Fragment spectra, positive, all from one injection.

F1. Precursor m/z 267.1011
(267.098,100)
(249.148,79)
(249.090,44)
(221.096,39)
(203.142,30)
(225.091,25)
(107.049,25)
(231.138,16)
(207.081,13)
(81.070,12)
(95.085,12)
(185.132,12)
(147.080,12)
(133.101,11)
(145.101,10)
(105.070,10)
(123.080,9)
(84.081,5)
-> Precursor loses H2O to 249.090, C2H2O to 225.091, CH2O2 to 221.096, C2H4O2 to 207.081. By mass alone: 145.101 C11H13+, 133.101 C10H13+, 105.070 C8H9+, 95.085 C7H11+, 84.081 C5H10N+, 81.070 C6H9+. No confident formula. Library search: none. Retention 3.4 min.

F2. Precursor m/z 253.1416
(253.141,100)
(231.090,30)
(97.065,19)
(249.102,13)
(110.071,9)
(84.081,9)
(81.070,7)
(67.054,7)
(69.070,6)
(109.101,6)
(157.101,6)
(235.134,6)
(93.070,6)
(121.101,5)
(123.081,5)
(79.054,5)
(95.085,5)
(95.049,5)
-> By mass alone: 123.081 C8H11O+, 121.101 C9H13+, 110.071 C5H8N3+, 109.101 C8H13+, 97.065 C6H9O+, 95.085 C7H11+, 95.049 C6H7O+, 93.070 C7H9+, 84.081 C5H10N+, 81.070 C6H9+, 69.070 C5H9+, 67.054 C5H7+. Commonly read as 110.071 (histidine immonium), 84.081 (lysine or pipecolate immonium), though other structures fit. No confident formula. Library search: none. Retention 3.3 min.

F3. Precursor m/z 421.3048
(421.307,100) "C24H41N2O4+ (precursor)"
(292.227,85) "C18H30NO2+"
(84.081,69) "C5H10N+"
(274.216,21) "C18H28NO+"
(130.086,20) "C6H12NO2+"
(376.285,10) "C23H38NO3+"
(86.096,8) "C5H12N+"
(293.229,5)
(157.101,5) "C12H13+"
(196.117,4)
(119.015,4)
(163.189,4)
(106.057,4)
(64.887,4)
(65.016,4)
-> Ion formula probably C24H41N2O4+. Retention 3.5 min.

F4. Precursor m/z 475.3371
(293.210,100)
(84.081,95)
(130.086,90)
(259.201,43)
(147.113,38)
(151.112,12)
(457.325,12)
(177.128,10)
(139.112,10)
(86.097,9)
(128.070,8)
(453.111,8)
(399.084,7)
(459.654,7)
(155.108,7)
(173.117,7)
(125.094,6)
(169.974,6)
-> Precursor loses H2O to 457.325. By mass alone: 173.117 C9H17O3+, 151.112 C10H15O+, 147.113 C6H15N2O2+, 139.112 C9H15O+, 86.097 C5H12N+, 84.081 C5H10N+. Commonly read as 84.081 (lysine or pipecolate immonium), though other structures fit. No confident formula. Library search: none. Retention 3.3 min.

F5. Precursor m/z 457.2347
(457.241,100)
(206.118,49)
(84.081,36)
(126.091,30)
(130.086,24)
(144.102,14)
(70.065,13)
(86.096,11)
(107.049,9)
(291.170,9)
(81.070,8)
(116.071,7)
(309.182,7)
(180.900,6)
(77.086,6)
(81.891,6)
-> By mass alone: 144.102 C7H14NO2+, 130.086 C6H12NO2+, 126.091 C7H12NO+, 116.071 C5H10NO2+, 86.096 C5H12N+, 84.081 C5H10N+, 81.070 C6H9+, 70.065 C4H8N+. Commonly read as 86.096 (leucine or isoleucine immonium), 84.081 (lysine or pipecolate immonium), 70.065 (proline immonium), though other structures fit. No confident formula. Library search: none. Retention 3.4 min.

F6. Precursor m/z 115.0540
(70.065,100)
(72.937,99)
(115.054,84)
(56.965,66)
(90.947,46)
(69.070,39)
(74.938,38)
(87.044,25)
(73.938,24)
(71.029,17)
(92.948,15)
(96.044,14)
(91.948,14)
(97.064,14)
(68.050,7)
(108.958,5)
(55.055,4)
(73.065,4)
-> No confident formula. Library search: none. Retention 3.4 min.

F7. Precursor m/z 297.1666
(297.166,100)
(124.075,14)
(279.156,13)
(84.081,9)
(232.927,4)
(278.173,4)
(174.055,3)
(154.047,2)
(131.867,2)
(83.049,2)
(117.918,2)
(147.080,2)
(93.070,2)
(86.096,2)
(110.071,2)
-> Precursor loses H2O to 279.156. By mass alone: 124.075 C7H10NO+, 93.070 C7H9+, 86.096 C5H12N+, 84.081 C5H10N+, 83.049 C5H7O+. Commonly read as 84.081 (lysine or pipecolate immonium), though other structures fit. No confident formula. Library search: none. Retention 3.3 min.

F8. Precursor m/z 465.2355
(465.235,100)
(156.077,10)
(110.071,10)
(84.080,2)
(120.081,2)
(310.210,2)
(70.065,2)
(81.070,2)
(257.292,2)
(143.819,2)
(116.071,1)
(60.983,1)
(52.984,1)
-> Ion formula probably C25H34N2NaO5+. Another ion of the same compound would help confirm this. Retention 3.3 min.

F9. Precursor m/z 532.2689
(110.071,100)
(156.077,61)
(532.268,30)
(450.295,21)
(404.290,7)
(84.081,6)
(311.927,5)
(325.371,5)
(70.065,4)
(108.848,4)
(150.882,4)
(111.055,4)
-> By mass alone: 110.071 C5H8N3+, 84.081 C5H10N+. Commonly read as 110.071 (histidine immonium), though other structures fit. No confident formula. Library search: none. Retention 3.4 min.

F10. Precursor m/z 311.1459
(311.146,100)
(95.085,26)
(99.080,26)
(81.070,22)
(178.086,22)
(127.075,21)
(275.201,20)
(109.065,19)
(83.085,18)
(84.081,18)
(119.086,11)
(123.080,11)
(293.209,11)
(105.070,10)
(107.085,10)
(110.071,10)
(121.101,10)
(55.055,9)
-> By mass alone: 127.075 C7H11O2+, 121.101 C9H13+, 119.086 C9H11+, 110.071 C5H8N3+, 109.065 C7H9O+, 107.085 C8H11+, 105.070 C8H9+, 99.080 C6H11O+, 95.085 C7H11+, 84.081 C5H10N+, 83.085 C6H11+, 81.070 C6H9+, 55.055 C4H7+. Commonly read as 110.071 (histidine immonium), 84.081 (lysine or pipecolate immonium), though other structures fit. Candidate ion formulas, none certain: C12H19N6O4+ (90% of fragment height). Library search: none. Retention 3.3 min.

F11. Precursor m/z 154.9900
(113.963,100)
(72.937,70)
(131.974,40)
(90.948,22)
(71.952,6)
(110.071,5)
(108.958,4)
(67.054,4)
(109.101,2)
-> Reads as inorganic or metal-containing ion. Retention 3.5 min.

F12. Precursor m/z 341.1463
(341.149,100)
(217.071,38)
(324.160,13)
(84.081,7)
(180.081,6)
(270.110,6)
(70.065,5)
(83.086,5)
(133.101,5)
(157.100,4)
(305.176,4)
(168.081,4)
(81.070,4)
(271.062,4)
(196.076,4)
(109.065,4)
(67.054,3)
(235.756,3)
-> By mass alone: 133.101 C10H13+, 109.065 C7H9O+, 84.081 C5H10N+, 83.086 C6H11+, 81.070 C6H9+, 70.065 C4H8N+, 67.054 C5H7+. Commonly read as 84.081 (lysine or pipecolate immonium), though other structures fit. No confident formula. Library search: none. Retention 3.5 min.

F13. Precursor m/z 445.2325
(250.143,100) "C14H20NO3+"
(267.170,74) "C14H23N2O3+"
(72.081,56) "C4H10N+"
(137.059,52) "C8H9O2+"
(445.232,20) "C24H33N2O6+ (precursor)"
(179.070,16) "C10H11O3+"
(251.146,7)
(249.159,6) "C14H21N2O2+"
(268.173,4)
(118.086,2)
(320.112,2)
-> [M+H]+ of C24H32N2O6; best candidate, uncertain: JBIR-94, COc1cc(CCC(=O)NCCCCNC(=O)CCc2ccc(O)c(OC)c2)ccc1O. Likely class: Phenols. Retention 3.4 min.
Ranked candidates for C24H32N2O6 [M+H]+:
  70% JBIR-94, COc1cc(CCC(=O)NCCCCNC(=O)CCc2ccc(O)c(OC)c2)ccc1O
  30% other

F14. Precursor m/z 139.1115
(56.965,100)
(139.112,41) "C9H15O+ (precursor)"
(74.097,36)
(93.070,33) "C7H9+"
(69.070,21) "C5H9+"
(97.065,19) "C6H9O+"
(95.085,16) "C7H11+"
(121.101,15) "C9H13+"
(111.080,15) "C7H11O+"
(79.054,14) "C6H7+"
(81.070,14) "C6H9+"
(55.055,12) "C4H7+"
(67.054,12) "C5H7+"
(83.049,11) "C5H7O+"
(116.965,10)
(95.049,9) "C6H7O+"
(72.937,8)
(91.054,7) "C7H7+"
-> Ion formula C9H15O+; adduct and structure open. Retention 3.3 min.
Ranked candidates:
  6% Trans,cis-2,6-Nonadienal, CCC=CCCC=CC=O as [M+H]+
  5% 4-Hydroxynonenal, CCCCCC(O)C=CC=O as [M+H-H2O]+
  3% 2-prop-2-enylcyclohexan-1-one, C=CCC1CCCCC1=O as [M+H]+
  86% other

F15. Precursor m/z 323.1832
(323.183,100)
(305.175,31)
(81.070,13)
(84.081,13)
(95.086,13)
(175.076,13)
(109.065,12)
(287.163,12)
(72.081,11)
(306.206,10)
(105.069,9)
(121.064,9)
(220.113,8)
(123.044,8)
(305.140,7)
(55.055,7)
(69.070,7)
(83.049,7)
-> Precursor loses 2 H2O to 287.163. By mass alone: 109.065 C7H9O+, 105.069 C8H9+, 95.086 C7H11+, 84.081 C5H10N+, 83.049 C5H7O+, 81.070 C6H9+, 72.081 C4H10N+, 69.070 C5H9+, 55.055 C4H7+. Commonly read as 84.081 (lysine or pipecolate immonium), though other structures fit. Candidate ion formulas, none certain: C17H24N4NaO+ (71% of fragment height). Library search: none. Retention 3.4 min.

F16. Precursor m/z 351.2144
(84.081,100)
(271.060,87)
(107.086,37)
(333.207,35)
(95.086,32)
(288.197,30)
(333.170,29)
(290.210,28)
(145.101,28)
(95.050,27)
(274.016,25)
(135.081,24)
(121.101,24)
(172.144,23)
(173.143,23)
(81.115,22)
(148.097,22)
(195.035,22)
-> By mass alone: 172.144 C8H18N3O+, 148.097 C6H14NO3+, 145.101 C11H13+, 135.081 C9H11O+, 121.101 C9H13+, 107.086 C8H11+, 95.086 C7H11+, 95.050 C6H7O+, 84.081 C5H10N+. Commonly read as 84.081 (lysine or pipecolate immonium), though other structures fit. No confident formula. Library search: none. Retention 3.5 min.

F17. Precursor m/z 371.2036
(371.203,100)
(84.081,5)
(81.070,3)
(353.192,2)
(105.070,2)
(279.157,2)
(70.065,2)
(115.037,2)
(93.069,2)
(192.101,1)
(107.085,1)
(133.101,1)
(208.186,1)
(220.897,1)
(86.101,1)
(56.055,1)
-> Precursor loses H2O to 353.192. By mass alone: 133.101 C10H13+, 107.085 C8H11+, 105.070 C8H9+, 93.069 C7H9+, 84.081 C5H10N+, 81.070 C6H9+, 70.065 C4H8N+. Commonly read as 84.081 (lysine or pipecolate immonium), 70.065 (proline immonium), though other structures fit. No confident formula. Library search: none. Retention 3.4 min.

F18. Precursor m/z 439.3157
(439.316,100) "C24H43N2O5+ (precursor)"
(310.237,43) "C18H32NO3+"
(292.226,29) "C18H30NO2+"
(84.081,27) "C5H10N+"
(394.295,19) "C23H40NO4+"
(130.086,9) "C6H12NO2+"
(86.096,5) "C5H12N+"
(138.127,4) "C9H16N+"
(311.240,4)
(110.071,1)
(395.298,1)
(118.086,1)
(156.077,1)
(85.065,1)
(264.197,1)
(70.065,1)
(420.199,1)
(264.233,1)
-> Ion formula probably C24H43N2O5+. This scan alone may not settle the call. Retention 3.4 min.

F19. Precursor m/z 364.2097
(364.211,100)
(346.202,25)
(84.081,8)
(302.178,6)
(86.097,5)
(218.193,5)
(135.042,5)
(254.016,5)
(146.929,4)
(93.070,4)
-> Candidate ion formulas, none certain: C20H30NO5+ (52% of fragment height). If right, neutral C20H29NO5, [M+H]+. If C20H30NO5+: main product ions: 346.202 C20H28NO4+, 93.070 C7H9+, 86.097 C5H12N+, 84.081 C5H10N+. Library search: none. Retention 3.3 min.

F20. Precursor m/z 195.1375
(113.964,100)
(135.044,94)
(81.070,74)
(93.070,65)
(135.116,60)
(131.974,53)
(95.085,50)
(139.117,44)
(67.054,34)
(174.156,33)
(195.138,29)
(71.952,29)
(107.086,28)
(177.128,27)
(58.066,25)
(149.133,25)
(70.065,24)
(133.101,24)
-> Precursor loses H2O to 177.128, CH2O2 to 149.133, C2H4O2 to 135.116. By mass alone: 149.133 C11H17+, 135.116 C10H15+, 133.101 C10H13+, 107.086 C8H11+, 95.085 C7H11+, 93.070 C7H9+, 81.070 C6H9+, 67.054 C5H7+, 58.066 C3H8N+. No confident formula. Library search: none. Retention 3.5 min.

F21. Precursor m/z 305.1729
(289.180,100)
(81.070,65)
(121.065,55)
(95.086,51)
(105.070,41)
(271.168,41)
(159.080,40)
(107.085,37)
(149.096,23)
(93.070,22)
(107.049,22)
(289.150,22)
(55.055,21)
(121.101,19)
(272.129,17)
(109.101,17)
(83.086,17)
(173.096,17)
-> By mass alone: 149.096 C10H13O+, 121.101 C9H13+, 121.065 C8H9O+, 109.101 C8H13+, 107.085 C8H11+, 107.049 C7H7O+, 105.070 C8H9+, 95.086 C7H11+, 93.070 C7H9+, 83.086 C6H11+, 81.070 C6H9+, 55.055 C4H7+. No confident formula. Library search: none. Retention 3.5 min.

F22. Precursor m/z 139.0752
(56.965,100)
(93.070,43) "C7H9+"
(139.075,43) "C8H11O2+ (precursor)"
(74.097,27)
(97.065,26) "C6H9O+"
(111.080,21) "C7H11O+"
(95.085,20) "C7H11+"
(69.070,20) "C5H9+"
(79.054,18) "C6H7+"
(95.049,16) "C6H7O+"
(67.054,16) "C5H7+"
(121.101,15)
(81.070,15) "C6H9+"
(55.055,15) "C4H7+"
(83.049,10) "C5H7O+"
(116.965,10)
(121.065,10) "C8H9O+"
(83.086,8) "C6H11+"
-> Ion formula C8H11O2+; adduct and structure open. Retention 3.3 min.

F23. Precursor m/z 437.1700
(378.097,100) "C21H16NO6+"
(420.143,82) "C24H22NO6+"
(72.081,80) "C4H10N+"
(349.073,15)
(421.148,6)
(366.098,5) "C20H16NO6+"
(84.081,5) "C5H10N+"
(420.194,4)
(378.049,3)
(70.065,3)
(308.223,3)
(356.386,2)
(144.065,2)
-> Ion formula probably C24H25N2O6+. Retention 3.4 min.

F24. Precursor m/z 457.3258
(293.210,100) "C18H29O3+"
(86.096,54) "C5H12N+"
(84.081,36) "C5H10N+"
(311.221,28) "C18H31O4+"
(130.086,21) "C6H12NO2+"
(139.112,21) "C9H15O+"
(275.200,19)
(185.165,18) "C10H21N2O+"
(155.107,16) "C9H15O2+"
(128.070,16) "C6H10NO2+"
(151.112,13) "C10H15O+"
(213.160,13) "C11H21N2O2+"
(165.127,13) "C11H17O+"
(245.186,12) "C12H25N2O3+"
(271.202,12) "C14H27N2O3+"
(147.113,12) "C6H15N2O2+"
(173.117,9) "C9H17O3+"
(211.133,8) "C12H19O3+"
-> Ion formula probably C24H45N2O6+. This scan alone may not settle the call. Retention 3.4 min.

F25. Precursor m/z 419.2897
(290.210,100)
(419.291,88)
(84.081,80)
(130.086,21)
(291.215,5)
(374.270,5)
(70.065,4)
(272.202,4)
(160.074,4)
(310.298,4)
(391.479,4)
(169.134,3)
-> Candidate ion formulas, none certain: C24H39N2O4+ (80% of fragment height). If right, neutral C24H38N2O4, [M+H]+. If C24H39N2O4+: main product ions: 374.270 C23H36NO3+, 290.210 C18H28NO2+, 272.202 C18H26NO+, 130.086 C6H12NO2+, 84.081 C5H10N+, 70.065 C4H8N+. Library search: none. Retention 3.4 min.

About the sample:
Organism or sample type: Mus musculus
MS platform: Q Exactive
Run details: treatment: BBS (control); extract: methanol-water (1:1); latitude and longitude as deposited: 42.06 N, 87.67 W; sleep: sleep deprivation; time: necropsy; material: stool; strain: C57BL/6N; method: C18 reverse phase, positive mode, Q Exactive
Project: ONR Primary - Stool
